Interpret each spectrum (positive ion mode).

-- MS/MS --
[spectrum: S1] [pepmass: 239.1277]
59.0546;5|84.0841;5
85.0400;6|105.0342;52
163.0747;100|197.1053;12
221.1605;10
Tentative formulas, best first: C13H19O4+, score 0.37. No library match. tR 54 s.

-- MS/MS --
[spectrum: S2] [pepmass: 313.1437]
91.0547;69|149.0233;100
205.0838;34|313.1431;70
[M+H]+ of C19H20O4; probably Benzyl butyl phthalate, CCCCOC(=O)c1ccccc1C(=O)OCc1ccccc1 or a near isomer. Class: Benzene and substituted derivatives. Estimated probability 0.72. tR 54 s.
Fragment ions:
- 313.1431 C19H21O4+ precursor
- 205.0838 C12H13O3+ (C7H8O lost)
- 149.0233 C8H5O3+ (C11H16O lost)
- 91.0547 C7H7+
Possible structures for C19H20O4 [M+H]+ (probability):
- Benzyl butyl phthalate, CCCCOC(=O)c1ccccc1C(=O)OCc1ccccc1 72%
- none of these 28%

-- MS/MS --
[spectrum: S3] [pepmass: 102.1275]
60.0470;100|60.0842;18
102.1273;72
Ion formula probably C6H16N+. tR 56 s.

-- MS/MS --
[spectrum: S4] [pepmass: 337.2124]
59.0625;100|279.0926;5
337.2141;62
Ion formula probably C18H34KO3+. This ion alone may not settle the call. Much of the strong signal is not assigned to this ion. tR 83 s.

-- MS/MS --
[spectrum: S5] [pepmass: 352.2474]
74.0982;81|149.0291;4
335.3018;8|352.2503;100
The ion is C20H34NO4+. A better scan would help confirm this. tR 85 s.

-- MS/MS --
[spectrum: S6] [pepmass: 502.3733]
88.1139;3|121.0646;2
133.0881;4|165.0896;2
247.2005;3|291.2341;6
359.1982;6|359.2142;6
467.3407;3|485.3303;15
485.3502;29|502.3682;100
Ion formula probably C27H52NO7+. A better scan would help confirm this. tR 86 s.

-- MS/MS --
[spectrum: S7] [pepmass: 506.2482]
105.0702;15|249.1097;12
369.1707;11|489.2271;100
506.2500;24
Ion formula probably C30H36NO6+. Estimated probability 0.57. tR 92 s.
Fragment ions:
- 506.2500 C30H36NO6+ precursor
- 489.2271 C30H33O6+ (NH3 lost)
- 369.1707 C22H25O5+ (C8H11NO lost)
- 249.1097 C14H17O4+
- 105.0702 C8H9+

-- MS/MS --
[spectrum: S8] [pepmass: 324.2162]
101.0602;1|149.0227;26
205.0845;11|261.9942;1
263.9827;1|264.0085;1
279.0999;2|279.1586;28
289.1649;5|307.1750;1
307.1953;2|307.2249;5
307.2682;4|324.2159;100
Ion formula probably C18H30NO4+. A better scan would help confirm this. Estimated probability 0.83. tR 95 s.
Fragment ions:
- 324.2159 C18H30NO4+ precursor
- 279.1586 C16H23O4+ (C2H7N lost)
- 149.0227 C8H5O3+ (C10H25NO lost)
- 101.0602 C5H9O2+
Possible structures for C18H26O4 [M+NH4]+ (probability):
- 1-O-butyl 4-O-hexyl benzene-1,4-dicarboxylate, CCCCCCOC(=O)c1ccc(C(=O)OCCCC)cc1 8%
- 1-O-butyl 2-O-hexyl benzene-1,2-dicarboxylate, CCCCCCOC(=O)c1ccccc1C(=O)OCCCC 5%
- none of these 87%

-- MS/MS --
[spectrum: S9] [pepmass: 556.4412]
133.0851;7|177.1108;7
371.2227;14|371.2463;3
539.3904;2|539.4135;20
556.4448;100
Tentatively Octaethylene glycol monododecyl ether, CCCCCCCCCCCCOCCOCCOCCOCCOCCOCCOCCOCCO or a related isomer (C28H58O9, [M+NH4]+). Class: Organooxygen compounds. Estimated probability 0.68. tR 97 s.
Fragment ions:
- 556.4448 C28H62NO9+ precursor
- 539.4135 C28H59O9+ (NH3 lost)
- 177.1108 C8H17O4+
- 133.0851 C6H13O3+
Possible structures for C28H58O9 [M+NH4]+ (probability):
- Octaethylene glycol monododecyl ether, CCCCCCCCCCCCOCCOCCOCCOCCOCCOCCOCCOCCO 68%
- none of these 32%

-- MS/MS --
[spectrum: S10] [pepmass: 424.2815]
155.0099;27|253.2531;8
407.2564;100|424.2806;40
Neutral losses: NH3 to 407.2564. Tentative formulas, best first: C20H43NO6P+, score 0.52; C25H39NNaO3+, score 0.18. Assuming C20H43NO6P+: main product ions: 407.2564 C20H40O6P+, 253.2531 C17H33O+, 155.0099 C3H8O5P+. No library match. tR 101 s.

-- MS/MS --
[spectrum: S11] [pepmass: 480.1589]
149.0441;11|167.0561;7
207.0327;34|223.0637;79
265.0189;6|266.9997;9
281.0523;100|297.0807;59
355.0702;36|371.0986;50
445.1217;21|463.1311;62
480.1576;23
Neutral losses: NH3 to 463.1311, H2O + NH3 to 445.1217. Formula: undetermined. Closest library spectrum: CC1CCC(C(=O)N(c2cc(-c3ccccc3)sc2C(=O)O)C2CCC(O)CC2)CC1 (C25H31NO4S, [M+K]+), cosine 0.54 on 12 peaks; too weak to name it. tR 131 s.

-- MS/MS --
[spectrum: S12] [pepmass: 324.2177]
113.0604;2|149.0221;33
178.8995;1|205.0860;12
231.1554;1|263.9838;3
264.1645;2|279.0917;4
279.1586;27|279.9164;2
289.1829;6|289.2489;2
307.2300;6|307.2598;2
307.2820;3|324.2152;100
Ion formula probably C18H30NO4+. A better scan would help confirm this. Estimated probability 0.89. tR 133 s.
Fragment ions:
- 324.2152 C18H30NO4+ precursor
- 279.1586 C16H23O4+ (C2H7N lost)
- 149.0221 C8H5O3+ (C10H25NO lost)
- 113.0604 C6H9O2+

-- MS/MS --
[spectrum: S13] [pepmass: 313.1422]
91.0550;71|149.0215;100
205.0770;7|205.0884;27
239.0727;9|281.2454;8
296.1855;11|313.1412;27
[M+H]+ of C19H20O4; probably Benzyl butyl phthalate, CCCCOC(=O)c1ccccc1C(=O)OCc1ccccc1 or a near isomer. A better scan would help confirm this. Estimated probability 0.79. tR 135 s.
Fragment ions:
- 313.1412 C19H21O4+ precursor
- 149.0215 C8H5O3+ (C11H16O lost)
- 91.0550 C7H7+
Possible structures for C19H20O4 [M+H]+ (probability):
- Benzyl butyl phthalate, CCCCOC(=O)c1ccccc1C(=O)OCc1ccccc1 79%
- none of these 21%

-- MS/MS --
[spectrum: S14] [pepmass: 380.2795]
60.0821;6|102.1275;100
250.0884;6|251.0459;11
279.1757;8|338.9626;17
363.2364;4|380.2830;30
Low-mass fragments fit 102.1275 C6H16N+, 60.0821 C3H10N+. Tentative formulas, best first: C22H38NO4+, score 0.48. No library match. tR 136 s.

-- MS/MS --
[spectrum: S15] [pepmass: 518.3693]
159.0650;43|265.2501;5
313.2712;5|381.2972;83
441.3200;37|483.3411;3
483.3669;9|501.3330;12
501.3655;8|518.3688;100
Tentatively 2,3-diacetyloxypropyl 12-acetyloxyoctadecanoate, CCCCCCC(CCCCCCCCCCC(=O)OCC(COC(C)=O)OC(C)=O)OC(C)=O or a related isomer (C27H48O8, [M+NH4]+). Estimated probability 0.52. tR 142 s.
Fragment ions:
- 518.3688 C27H52NO8+ precursor
- 441.3200 C25H45O6+ (C2H7NO2 lost)
- 381.2972 C23H41O4+ (C4H11NO4 lost)
- 313.2712 C19H37O3+
- 265.2501 C18H33O+
- 159.0650 C7H11O4+
Possible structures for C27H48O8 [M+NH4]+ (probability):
- 2,3-diacetyloxypropyl 12-acetyloxyoctadecanoate, CCCCCCC(CCCCCCCCCCC(=O)OCC(COC(C)=O)OC(C)=O)OC(C)=O 39%
- 1,3-diacetyloxypropan-2-yl 12-acetyloxyoctadecanoate, CCCCCCC(CCCCCCCCCCC(=O)OC(COC(C)=O)COC(C)=O)OC(C)=O 7%
- 2,3-diacetyloxypropyl 10-acetyloxyoctadecanoate, CCCCCCCCC(CCCCCCCCC(=O)OCC(COC(C)=O)OC(C)=O)OC(C)=O 4%
- none of these 50%

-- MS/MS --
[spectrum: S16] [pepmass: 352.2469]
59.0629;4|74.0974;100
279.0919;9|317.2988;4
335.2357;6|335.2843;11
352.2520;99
Low-mass fragments fit 74.0974 C4H12N+. Tentative formulas, best first: C20H34NO4+, score 0.28. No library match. tR 145 s.

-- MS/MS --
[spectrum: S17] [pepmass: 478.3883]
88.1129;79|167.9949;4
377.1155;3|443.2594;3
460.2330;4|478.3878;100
The ion is C29H52NO4+. A better scan would help confirm this. Estimated probability 0.95. tR 160 s.
Fragment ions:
- 478.3878 C29H52NO4+ precursor
- 88.1129 C5H14N+

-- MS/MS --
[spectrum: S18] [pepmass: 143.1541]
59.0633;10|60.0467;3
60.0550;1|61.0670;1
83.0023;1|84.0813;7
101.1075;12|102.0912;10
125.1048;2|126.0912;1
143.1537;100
Ion C8H19N2+, likely [M+H]+ of C8H18N2; structure open. tR 164 s.

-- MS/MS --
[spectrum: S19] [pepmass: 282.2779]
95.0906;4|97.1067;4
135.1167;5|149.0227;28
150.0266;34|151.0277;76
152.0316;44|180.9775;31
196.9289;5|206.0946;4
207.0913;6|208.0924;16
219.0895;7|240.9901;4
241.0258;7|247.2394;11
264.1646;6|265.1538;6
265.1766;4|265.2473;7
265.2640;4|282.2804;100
Ion formula probably C18H36NO+. A better scan would help confirm this. Much of the strong signal is not assigned to this ion. tR 165 s.

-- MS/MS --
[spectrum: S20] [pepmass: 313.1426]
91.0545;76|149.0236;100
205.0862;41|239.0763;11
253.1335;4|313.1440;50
[M+H]+ of C19H20O4; probably Benzyl butyl phthalate, CCCCOC(=O)c1ccccc1C(=O)OCc1ccccc1 or a near isomer. Class: Benzene and substituted derivatives. Estimated probability 0.72. tR 166 s.
Fragment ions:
- 313.1440 C19H21O4+ precursor
- 205.0862 C12H13O3+ (C7H8O lost)
- 149.0236 C8H5O3+ (C11H16O lost)
- 91.0545 C7H7+
Possible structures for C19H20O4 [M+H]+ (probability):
- Benzyl butyl phthalate, CCCCOC(=O)c1ccccc1C(=O)OCc1ccccc1 72%
- none of these 28%

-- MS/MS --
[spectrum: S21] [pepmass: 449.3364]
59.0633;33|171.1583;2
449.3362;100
Ion formula probably C26H45N2O4+. This ion alone may not settle the call. tR 177 s.

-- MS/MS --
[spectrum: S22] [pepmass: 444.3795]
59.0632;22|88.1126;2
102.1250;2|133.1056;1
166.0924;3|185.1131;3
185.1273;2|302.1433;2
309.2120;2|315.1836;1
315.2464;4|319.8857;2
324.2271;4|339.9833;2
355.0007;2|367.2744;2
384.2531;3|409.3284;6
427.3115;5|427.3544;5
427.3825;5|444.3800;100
Neutral losses: NH3 to 427.3544. Low-mass fragments fit 88.1126 C5H14N+. Formula: undetermined. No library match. tR 183 s.

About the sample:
Source: Mus musculus
Study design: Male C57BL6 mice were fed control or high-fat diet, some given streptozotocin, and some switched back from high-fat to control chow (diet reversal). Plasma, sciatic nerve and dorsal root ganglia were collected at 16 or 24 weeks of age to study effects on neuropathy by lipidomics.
Strain: C57BL/6
Material: lipid standards
Run type: standard
Dataset: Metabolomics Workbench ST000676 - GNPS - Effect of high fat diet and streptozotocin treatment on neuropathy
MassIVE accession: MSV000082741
